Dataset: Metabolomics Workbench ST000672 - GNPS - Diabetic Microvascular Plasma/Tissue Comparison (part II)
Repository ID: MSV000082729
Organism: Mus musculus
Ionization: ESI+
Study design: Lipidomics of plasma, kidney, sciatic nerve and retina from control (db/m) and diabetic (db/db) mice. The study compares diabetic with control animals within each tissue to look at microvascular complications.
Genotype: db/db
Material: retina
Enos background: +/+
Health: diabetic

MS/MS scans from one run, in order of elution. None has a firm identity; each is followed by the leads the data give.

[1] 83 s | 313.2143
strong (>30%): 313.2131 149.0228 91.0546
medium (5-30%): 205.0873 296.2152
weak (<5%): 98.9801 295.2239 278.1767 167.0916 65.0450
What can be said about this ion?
Composition C19H30NaO2+; not identified further. This ion alone may not settle the call.

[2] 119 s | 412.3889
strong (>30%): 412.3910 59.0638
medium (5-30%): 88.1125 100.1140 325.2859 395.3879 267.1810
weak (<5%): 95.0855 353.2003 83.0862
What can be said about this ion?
Fragments with one fitting formula: 95.0855 C7H11+, 88.1125 C5H14N+.

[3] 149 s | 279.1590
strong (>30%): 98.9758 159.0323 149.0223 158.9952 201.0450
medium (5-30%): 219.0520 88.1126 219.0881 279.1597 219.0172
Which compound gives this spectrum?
Probably not a sample metabolite as such: calcium adduct ion, CaC10H27N2O4+. (p = 0.73)

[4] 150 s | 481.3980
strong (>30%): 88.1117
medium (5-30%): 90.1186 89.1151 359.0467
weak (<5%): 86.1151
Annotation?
Fragments with one fitting formula: 88.1117 C5H14N+. Ranked ion formulas (unconfirmed): C28H53N2O4+ (43% of fragment height).

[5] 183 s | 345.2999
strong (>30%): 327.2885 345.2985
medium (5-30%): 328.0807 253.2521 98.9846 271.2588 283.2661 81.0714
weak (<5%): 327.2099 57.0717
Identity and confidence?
Tentatively the lipid MG 17:0 (C20H40O4, [M+H]+). A better scan would help confirm this. (p = 0.58).
Peak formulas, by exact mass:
  345.2985 C20H41O4+ precursor
  327.2885 C20H39O3+ (H2O lost)
  253.2521 C17H33O+ (C3H8O3 lost)

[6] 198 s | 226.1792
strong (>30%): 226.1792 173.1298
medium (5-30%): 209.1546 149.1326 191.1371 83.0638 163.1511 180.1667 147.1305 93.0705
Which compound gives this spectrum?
Composition C13H24NO2+; not identified further.

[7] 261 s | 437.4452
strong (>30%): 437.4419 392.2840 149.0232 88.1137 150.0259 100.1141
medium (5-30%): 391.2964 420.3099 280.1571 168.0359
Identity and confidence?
Tentative composition C28H57N2O+. A better scan would help confirm this. Much of the strong signal is not assigned to this ion.

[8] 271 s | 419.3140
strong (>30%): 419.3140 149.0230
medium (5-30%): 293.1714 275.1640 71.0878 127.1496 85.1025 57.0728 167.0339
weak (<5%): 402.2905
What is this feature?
Composition C26H43O4+; not identified further. A better scan would help confirm this. (p = 0.93).
Peak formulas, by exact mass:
  419.3140 C26H43O4+ precursor
  275.1640 C17H23O3+ (C9H20O lost)
  167.0339 C8H7O4+
  149.0230 C8H5O3+

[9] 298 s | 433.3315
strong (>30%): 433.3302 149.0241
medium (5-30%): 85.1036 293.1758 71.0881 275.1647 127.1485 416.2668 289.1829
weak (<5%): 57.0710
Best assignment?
C27H45O4+; most likely C27H44O4 as [M+H]+. No structure assigned. Class: Benzene and substituted derivatives. A better scan would help confirm this. (p = 0.90).
Peak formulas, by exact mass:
  433.3302 C27H45O4+ precursor
  293.1758 C17H25O4+ (C10H20 lost)
  275.1647 C17H23O3+ (C10H22O lost)
  149.0241 C8H5O3+
  127.1485 C9H19+
  57.0710 C4H9+

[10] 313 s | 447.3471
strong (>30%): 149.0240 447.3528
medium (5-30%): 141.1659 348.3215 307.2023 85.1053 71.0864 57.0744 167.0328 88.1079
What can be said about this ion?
Fragments with one fitting formula: 71.0864 C5H11+. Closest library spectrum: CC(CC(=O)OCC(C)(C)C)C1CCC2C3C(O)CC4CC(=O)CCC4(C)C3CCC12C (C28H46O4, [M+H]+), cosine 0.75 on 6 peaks; too weak to name it.

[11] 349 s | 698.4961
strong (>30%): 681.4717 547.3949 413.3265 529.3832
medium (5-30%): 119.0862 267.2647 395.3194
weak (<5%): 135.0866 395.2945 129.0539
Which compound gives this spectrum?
Tentative composition C42H68NO7+. (p = 0.64).
Chance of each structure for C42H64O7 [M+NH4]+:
  CCCCCCCCCCCCCCCCCC(=O)OCC(O)C1OC(c2ccc(C)c(C)c2)OC2COC(c3ccc(C)c(C)c3)OC21: 23%
  not listed: 77%
Peak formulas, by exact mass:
  681.4717 C42H65O7+ (NH3 lost)
  413.3265 C24H45O5+
  119.0862 C9H11+

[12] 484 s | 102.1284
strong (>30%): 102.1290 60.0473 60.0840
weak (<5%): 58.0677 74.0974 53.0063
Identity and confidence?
Tentative composition C6H16N+.

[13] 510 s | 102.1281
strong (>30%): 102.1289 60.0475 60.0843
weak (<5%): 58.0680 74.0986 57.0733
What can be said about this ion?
Tentative composition C6H16N+.

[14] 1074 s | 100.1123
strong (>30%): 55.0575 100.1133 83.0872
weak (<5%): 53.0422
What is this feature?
Composition C6H14N+; not identified further.

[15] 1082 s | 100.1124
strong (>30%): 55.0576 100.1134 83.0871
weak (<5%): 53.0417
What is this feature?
Composition C6H14N+; not identified further.
